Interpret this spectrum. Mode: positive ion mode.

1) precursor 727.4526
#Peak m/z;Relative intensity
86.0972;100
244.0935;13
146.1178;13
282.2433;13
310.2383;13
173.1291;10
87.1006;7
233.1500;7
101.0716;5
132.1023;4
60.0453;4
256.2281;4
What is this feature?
Small ions: 173.1291 C8H17N2O2+, 146.1178 C7H16NO2+, 86.0972 C5H12N+. RT = 1249 s

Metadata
Source: Pseudomonas fluorescens
Mass spectrometer: Q Exactive
Preparation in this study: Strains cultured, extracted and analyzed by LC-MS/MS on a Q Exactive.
Strain: PgKB31
Project: Tiny Earth JGI strains Batch 1
Keywords: Tiny Earth, JGI, Antibiotic Discovery
Repository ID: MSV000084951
